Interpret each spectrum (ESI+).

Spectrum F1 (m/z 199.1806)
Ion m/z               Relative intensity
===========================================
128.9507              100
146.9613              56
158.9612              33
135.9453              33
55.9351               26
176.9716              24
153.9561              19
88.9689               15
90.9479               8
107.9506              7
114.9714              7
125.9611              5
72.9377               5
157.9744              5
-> Reads as inorganic or metal-containing ion. Retention time: 0.2 min.

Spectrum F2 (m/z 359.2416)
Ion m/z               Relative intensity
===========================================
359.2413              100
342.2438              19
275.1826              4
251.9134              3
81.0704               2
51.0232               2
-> Small ions: 81.0704 C6H9+, 51.0232 C4H3+. No confident formula. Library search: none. Retention time: 0.9 min.

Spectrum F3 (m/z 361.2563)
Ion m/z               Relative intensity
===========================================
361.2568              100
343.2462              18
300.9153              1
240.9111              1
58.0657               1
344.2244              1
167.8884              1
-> Neutral losses: H2O to 343.2462. Candidate ion formulas, none certain: C19H37O6+ (46% of fragment height). The first would be C19H36O6 as [M+H]+. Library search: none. Retention time: 0.8 min.

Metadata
Acquired on: LTQ Orbitrap
Preparation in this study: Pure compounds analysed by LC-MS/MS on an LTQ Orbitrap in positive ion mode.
Sample: method: LTQ Orbitrap, positive mode; material: pure plant-isolated natural compound; run type: standard
Title: MSMS-Chooser-[PF078-Stds-01]
Tags: Natural produtcs, Plant isolated compounds, Pure compounds
